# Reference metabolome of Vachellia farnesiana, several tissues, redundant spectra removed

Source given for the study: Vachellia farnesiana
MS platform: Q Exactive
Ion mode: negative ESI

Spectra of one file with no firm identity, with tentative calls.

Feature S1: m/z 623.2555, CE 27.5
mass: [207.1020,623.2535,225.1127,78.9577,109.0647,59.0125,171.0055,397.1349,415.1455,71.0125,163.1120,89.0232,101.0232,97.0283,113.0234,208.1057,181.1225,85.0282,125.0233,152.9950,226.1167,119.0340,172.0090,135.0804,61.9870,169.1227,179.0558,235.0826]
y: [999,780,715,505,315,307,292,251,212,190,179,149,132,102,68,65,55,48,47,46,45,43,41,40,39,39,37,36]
label: ["C12H15O3-","precursor","C12H17O4-",null,null,null,null,"C15H25O12-","C15H27O13-",null,null,null,null,null,null,null,null,null,null,null,null,null,null,null,null,null,null,null]
What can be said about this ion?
Ion formula probably C27H43O16-.

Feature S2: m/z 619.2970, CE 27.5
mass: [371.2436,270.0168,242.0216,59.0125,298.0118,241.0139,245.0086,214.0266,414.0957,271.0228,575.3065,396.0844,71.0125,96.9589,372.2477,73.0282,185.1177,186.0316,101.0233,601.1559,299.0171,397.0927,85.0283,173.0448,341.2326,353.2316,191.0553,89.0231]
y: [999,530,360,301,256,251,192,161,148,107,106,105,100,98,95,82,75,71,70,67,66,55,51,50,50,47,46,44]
label: ["C20H35O6-",null,null,null,null,null,null,null,null,null,"C28H47O12- (CO2 lost)",null,null,null,null,null,"C10H17O3-",null,null,null,null,null,null,"C7H9O5-","C19H33O5-",null,null,null]
Best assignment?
Ion formula probably C29H47O14-.

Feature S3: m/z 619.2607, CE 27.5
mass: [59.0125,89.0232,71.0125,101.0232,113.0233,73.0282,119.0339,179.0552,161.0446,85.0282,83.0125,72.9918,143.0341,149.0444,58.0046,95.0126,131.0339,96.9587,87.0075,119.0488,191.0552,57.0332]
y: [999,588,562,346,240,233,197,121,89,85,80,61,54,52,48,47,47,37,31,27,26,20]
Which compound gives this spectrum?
Ion formula probably C28H43O15-. The call may need more than this one scan.

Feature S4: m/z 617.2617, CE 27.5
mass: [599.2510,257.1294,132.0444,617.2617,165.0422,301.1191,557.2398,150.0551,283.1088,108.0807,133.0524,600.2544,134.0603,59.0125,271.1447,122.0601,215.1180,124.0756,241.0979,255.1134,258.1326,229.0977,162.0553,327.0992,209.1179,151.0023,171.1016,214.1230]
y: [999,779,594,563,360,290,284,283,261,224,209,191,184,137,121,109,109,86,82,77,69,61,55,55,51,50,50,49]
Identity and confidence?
Formula candidates: C33H37N4O8- (84% of fragment height). Mass differences fit H2O to 599.2510. Small ions: 165.0422 C6H5N4O2-, 133.0524 C6H5N4-.

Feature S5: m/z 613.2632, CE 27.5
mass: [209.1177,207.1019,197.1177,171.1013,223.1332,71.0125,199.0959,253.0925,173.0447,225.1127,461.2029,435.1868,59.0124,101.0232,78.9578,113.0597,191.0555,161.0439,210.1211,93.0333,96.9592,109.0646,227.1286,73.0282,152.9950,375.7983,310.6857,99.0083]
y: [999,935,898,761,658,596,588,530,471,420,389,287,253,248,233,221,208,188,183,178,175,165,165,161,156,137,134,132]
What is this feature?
Ion formula probably C27H46ClO13-.

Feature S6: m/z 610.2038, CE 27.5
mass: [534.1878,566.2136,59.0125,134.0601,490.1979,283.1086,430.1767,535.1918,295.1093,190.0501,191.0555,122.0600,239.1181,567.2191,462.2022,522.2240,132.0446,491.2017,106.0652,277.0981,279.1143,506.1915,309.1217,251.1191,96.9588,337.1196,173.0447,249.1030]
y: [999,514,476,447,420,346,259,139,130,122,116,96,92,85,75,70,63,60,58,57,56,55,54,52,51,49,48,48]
label: ["C28H28N3O8- (C2H4O3 lost)","C29H32N3O9- (CO2 lost)",null,null,"C27H28N3O6- (C3H4O5 lost)","C16H15N2O3-","C25H24N3O4- (C5H8O7 lost)",null,"C17H15N2O3-",null,"C7H11O6-",null,null,null,null,"C28H32N3O7- (C2O4 lost)",null,null,null,"C17H13N2O2-","C17H15N2O2-",null,null,"C16H15N2O-",null,"C19H17N2O4-",null,"C16H13N2O-"]
Annotation?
C30H32N3O11-; most likely C30H33N3O11 as [M-H]-. No structure assigned.

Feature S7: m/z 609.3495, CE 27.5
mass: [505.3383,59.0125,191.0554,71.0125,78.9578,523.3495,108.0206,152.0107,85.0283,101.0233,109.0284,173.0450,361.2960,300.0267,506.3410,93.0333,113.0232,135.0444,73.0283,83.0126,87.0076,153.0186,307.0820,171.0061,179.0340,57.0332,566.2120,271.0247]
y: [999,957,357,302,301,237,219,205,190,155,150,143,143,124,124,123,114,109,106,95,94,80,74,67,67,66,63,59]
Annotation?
Formula candidates: C30H49N4O9- (86% of fragment height). Mass differences fit C3H2O3 to 523.3495. Small ions: 108.0206 C4H2N3O-.

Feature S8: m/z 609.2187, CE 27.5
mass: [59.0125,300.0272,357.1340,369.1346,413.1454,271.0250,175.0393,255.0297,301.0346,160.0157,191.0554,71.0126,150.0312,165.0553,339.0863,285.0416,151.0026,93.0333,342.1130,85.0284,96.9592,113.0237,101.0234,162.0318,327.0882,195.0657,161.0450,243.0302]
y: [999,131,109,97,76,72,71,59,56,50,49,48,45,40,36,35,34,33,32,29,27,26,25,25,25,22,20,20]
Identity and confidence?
Ion formula probably C29H37O14-.

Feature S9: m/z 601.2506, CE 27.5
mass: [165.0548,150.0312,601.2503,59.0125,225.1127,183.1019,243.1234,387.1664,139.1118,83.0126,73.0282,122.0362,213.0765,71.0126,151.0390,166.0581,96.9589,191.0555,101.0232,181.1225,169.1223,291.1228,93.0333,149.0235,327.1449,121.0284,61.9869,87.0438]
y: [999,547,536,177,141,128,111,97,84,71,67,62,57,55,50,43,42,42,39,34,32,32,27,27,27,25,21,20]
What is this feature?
Small ions: 150.0312 C6H4N3O2-, 122.0362 C5H4N3O-.

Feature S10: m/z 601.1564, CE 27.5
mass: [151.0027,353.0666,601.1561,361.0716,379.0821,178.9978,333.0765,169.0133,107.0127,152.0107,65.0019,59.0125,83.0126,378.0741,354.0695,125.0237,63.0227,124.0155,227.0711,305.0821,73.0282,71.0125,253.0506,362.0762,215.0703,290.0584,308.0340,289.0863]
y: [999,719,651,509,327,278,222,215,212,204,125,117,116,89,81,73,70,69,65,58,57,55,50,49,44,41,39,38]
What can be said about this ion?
Formula candidates: C30H25N4O10- (93% of fragment height).

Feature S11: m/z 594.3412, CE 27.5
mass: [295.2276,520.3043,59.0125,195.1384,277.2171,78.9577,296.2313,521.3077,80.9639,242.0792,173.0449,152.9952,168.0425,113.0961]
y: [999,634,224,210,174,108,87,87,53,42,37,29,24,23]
label: ["C18H31O3-","C25H47NO8P- (C3H6O2 lost)",null,"C12H19O2-","C18H29O2-",null,null,null,null,"C7H17NO6P-",null,null,null,null]
Which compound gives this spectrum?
A weak lead: LPC 18:2;O, C26H50NO8P, [M+CH3COO]-.

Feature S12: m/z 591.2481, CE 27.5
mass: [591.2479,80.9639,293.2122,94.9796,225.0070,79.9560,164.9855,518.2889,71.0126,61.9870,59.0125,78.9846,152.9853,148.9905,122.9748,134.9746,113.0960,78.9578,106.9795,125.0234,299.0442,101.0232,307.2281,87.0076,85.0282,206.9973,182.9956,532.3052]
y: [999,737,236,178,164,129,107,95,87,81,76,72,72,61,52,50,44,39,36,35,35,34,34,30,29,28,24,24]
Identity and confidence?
Ion formula probably C27H43O12S-.

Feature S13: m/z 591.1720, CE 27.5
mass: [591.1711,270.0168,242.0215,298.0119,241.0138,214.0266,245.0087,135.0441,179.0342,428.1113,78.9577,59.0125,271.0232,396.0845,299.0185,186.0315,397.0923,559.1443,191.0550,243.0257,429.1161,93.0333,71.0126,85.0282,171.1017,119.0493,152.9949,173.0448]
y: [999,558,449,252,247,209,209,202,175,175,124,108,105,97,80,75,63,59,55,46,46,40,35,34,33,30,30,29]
label: ["precursor",null,null,null,null,null,null,null,"C9H7O4-","C22H20O9-•",null,null,null,"C21H16O8-•",null,"C11H6O3-•","C21H17O8- (C7H14O6 lost)",null,null,null,null,null,null,null,null,null,null,"C7H9O5-"]
What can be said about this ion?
Ion formula probably C28H31O14-.

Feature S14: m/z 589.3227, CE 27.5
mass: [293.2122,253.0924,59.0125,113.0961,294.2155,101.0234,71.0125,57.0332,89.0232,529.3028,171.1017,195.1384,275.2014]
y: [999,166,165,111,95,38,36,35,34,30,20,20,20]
label: ["C18H29O3-","C9H17O8-",null,null,null,null,null,null,null,null,null,null,null]
What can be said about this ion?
A weak lead: MGMG 19:3;O, C28H48O10, [M+HCOO]-.

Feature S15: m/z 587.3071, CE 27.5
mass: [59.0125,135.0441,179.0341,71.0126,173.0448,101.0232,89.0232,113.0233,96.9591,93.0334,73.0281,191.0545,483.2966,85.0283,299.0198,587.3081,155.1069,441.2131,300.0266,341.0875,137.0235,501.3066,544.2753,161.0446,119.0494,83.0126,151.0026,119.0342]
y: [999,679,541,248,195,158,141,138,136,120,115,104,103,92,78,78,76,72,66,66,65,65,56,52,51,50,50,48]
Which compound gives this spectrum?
Ion formula probably C29H47O12-. The call may need more than this one scan.

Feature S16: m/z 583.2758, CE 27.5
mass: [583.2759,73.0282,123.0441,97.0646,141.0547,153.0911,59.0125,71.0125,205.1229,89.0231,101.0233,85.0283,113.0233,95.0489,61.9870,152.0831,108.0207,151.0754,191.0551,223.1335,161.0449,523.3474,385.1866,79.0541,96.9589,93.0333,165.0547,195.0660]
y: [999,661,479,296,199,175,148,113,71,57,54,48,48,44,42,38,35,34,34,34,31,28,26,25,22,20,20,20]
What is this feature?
Small ions: 152.0831 C7H10N3O-, 108.0207 C4H2N3O-.

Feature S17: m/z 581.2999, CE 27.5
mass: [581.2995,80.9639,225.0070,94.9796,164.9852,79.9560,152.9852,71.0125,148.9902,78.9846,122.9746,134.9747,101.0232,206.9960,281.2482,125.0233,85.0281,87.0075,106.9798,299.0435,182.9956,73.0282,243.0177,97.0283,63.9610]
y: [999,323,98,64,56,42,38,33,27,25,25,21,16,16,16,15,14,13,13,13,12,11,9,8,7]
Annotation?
Ion formula probably C27H49O11S-. The call may need more than this one scan.

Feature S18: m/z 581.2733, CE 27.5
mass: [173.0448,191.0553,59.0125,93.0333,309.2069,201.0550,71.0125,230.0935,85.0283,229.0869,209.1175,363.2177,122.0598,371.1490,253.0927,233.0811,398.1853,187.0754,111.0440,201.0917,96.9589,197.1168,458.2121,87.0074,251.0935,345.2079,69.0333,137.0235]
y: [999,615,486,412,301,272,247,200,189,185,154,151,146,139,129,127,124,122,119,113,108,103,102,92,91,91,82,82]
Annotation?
Formula candidates: C27H42N4O8P- (100% of fragment height).

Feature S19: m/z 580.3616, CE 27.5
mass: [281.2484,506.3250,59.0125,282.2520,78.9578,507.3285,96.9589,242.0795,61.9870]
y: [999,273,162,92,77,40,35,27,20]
label: ["C18H33O2-","C25H49NO7P- (C3H6O2 lost)",null,null,null,null,null,null,null]
Which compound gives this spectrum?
A weak lead: LPC 18:1, C26H52NO7P, [M+CH3COO]-.
